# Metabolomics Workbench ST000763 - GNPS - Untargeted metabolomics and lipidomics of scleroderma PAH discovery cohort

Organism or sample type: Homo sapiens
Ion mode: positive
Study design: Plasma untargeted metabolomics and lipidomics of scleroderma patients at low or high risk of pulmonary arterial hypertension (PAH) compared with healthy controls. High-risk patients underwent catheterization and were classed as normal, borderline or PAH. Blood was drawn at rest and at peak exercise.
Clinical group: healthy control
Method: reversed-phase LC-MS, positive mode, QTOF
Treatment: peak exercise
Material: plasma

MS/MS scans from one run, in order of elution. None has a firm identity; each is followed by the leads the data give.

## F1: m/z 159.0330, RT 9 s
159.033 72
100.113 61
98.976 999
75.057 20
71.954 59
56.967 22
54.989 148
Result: Likely inorganic or metal-containing ion. Estimated probability 0.80.

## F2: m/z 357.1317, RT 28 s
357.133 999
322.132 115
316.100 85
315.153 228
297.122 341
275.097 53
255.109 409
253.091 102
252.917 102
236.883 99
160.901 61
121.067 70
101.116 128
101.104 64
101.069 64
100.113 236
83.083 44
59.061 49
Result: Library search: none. No confident formula. Fragments with one fitting formula: 100.113 C6H14N+, 59.061 C2H7N2+.

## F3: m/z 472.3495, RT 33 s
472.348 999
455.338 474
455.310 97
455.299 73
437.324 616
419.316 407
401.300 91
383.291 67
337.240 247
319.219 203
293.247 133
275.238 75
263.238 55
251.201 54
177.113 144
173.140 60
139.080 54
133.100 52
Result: Tentative composition C22H50NO9+. The call may need more than this one scan.

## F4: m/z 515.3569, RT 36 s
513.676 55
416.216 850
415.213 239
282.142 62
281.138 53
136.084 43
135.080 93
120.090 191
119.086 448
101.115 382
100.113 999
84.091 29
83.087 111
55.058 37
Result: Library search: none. No confident formula. Fragments with one fitting formula: 119.086 C9H11+, 100.113 C6H14N+, 83.087 C6H11+.

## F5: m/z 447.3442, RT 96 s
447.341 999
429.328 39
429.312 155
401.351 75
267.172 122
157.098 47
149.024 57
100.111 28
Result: Tentative composition C26H48NaO4+. A better scan would help confirm this.

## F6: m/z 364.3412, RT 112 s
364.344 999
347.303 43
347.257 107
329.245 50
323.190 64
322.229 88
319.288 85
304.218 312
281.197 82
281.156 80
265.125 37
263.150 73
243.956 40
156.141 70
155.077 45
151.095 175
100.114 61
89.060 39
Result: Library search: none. No confident formula. Fragments with one fitting formula: 89.060 C4H9O2+.

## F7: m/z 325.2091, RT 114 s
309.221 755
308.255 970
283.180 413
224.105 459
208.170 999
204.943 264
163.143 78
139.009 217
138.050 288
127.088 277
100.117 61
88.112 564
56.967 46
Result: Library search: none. No confident formula. Fragments with one fitting formula: 163.143 C7H19N2O2+, 127.088 C6H11N2O+, 88.112 C5H14N+.

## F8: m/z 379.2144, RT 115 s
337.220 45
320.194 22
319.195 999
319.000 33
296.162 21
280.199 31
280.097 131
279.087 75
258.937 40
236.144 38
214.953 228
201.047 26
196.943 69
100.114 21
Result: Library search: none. Candidate ion formulas, none certain: C22H27N4O2+ 0.11. Mass differences fit C2H4O2 to 319.195.

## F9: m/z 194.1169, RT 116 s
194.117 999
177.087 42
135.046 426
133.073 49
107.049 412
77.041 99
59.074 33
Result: Tentative composition C11H16NO2+. A better scan would help confirm this.

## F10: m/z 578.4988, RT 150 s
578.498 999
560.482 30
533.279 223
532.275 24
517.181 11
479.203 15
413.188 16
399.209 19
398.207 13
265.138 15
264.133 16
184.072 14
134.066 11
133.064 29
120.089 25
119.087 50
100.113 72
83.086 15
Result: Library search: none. No confident formula. Fragments with one fitting formula: 119.087 C9H11+, 100.113 C6H14N+, 83.086 C6H11+.

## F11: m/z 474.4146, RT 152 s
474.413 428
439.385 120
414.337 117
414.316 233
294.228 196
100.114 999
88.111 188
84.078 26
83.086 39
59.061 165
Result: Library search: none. Candidate ion formulas, none certain: C27H56NO5+ 0.38. Fragments with one fitting formula: 100.114 C6H14N+, 88.111 C5H14N+, 59.061 C2H7N2+.

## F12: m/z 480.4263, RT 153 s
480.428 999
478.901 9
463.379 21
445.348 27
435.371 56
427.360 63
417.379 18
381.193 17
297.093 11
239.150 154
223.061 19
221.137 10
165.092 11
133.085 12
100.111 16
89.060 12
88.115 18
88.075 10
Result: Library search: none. No confident formula. Mass differences fit C2H7N to 435.371. Fragments with one fitting formula: 100.111 C6H14N+, 89.060 C4H9O2+, 88.075 C4H10NO+.

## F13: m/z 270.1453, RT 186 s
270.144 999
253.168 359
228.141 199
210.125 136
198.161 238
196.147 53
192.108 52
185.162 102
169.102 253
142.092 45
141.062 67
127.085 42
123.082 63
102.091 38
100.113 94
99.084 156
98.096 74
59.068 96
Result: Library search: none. No confident formula. Mass differences fit C2H4O2 to 210.125. Fragments with one fitting formula: 100.113 C6H14N+, 98.096 C6H12N+.

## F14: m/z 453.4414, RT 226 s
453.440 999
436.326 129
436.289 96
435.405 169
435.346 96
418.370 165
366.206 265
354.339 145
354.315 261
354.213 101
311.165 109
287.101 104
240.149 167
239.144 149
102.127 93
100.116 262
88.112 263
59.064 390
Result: The ion is C28H57N2O2+. Another ion of the same compound would help confirm this.

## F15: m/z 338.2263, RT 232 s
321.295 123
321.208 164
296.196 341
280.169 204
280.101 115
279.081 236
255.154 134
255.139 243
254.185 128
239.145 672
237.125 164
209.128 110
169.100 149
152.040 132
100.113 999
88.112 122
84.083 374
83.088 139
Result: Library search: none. No confident formula. Fragments with one fitting formula: 100.113 C6H14N+, 88.112 C5H14N+.

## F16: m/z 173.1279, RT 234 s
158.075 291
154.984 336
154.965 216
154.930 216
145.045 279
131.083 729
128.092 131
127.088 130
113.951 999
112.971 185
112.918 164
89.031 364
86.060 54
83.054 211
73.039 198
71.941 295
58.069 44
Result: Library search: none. No confident formula. Fragments with one fitting formula: 127.088 C6H11N2O+, 86.060 C4H8NO+, 73.039 C2H5N2O+.

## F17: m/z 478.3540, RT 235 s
436.174 90
435.171 23
391.287 24
229.001 56
183.043 30
88.113 999 C5H14N+
88.077 268 C4H10NO+
Result: Tentative composition C26H49NNaO5+. Another ion of the same compound would help confirm this. Estimated probability 0.76.

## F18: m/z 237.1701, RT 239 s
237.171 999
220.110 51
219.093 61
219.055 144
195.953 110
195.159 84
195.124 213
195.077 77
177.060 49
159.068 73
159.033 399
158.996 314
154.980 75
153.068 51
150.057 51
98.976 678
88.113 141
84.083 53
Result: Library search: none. No confident formula. Mass differences fit C2H2O to 195.159, C3H6 to 195.124. Fragments with one fitting formula: 88.113 C5H14N+.

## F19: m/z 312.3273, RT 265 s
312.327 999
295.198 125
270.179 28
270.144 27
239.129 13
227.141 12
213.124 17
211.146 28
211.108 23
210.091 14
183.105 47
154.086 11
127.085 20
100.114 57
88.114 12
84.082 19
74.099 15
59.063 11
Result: Tentative composition C20H42NO+. The call may need more than this one scan.

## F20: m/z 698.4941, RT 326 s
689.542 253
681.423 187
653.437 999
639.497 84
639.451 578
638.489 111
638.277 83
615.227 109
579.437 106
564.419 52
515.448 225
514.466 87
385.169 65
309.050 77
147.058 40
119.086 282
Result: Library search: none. No confident formula. Mass differences fit C2H7N to 653.437. Fragments with one fitting formula: 119.086 C9H11+.

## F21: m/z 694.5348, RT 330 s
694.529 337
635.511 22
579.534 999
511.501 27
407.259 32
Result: Tentative composition C37H77NO8P+.

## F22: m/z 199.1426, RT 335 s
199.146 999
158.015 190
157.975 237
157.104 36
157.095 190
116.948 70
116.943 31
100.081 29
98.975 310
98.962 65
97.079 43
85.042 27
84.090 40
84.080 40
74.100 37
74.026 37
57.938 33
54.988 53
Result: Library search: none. No confident formula. Mass differences fit C3H6 to 157.095. Fragments with one fitting formula: 84.080 C5H10N+.

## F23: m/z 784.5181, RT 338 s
728.466 25
604.308 67
219.174 999 C15H23O+
203.141 29
184.074 124
Result: C48H70N3O6+; most likely C48H69N3O6 as [M+H]+. No structure assigned. Likely class: Benzene and substituted derivatives. Estimated probability 0.74.
Candidates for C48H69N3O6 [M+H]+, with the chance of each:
  Irganox 3114, CC(C)(C)c1cc(Cn2c(=O)n(Cc3cc(C(C)(C)C)c(O)c(C(C)(C)C)c3)c(=O)n(Cc3cc(C(C)(C)C)c(O)c(C(C)(C)C)c3)c2=O)cc(C(C)(C)C)c1O: 0.30
  something else: 0.70

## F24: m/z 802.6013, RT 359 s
744.551 814 C41H79NO8P+
743.465 974
619.471 999 C34H68O7P+
597.489 97 C32H70O7P+
220.178 141
219.175 304 C15H23O+
184.074 284 C5H15NO4P+
Result: Tentative composition C44H85NO9P+. A better scan would help confirm this. Estimated probability 0.53.

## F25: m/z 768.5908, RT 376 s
768.584 452 C44H83NO7P+ precursor
761.575 46
760.572 133
759.572 124
758.568 53
751.548 73
579.534 999 C37H71O4+
184.073 104 C5H15NO4P+
Result: A weak lead: PC O-36:4, C44H82NO7P, [M+H]+. A better scan would help confirm this. Estimated probability 0.67.
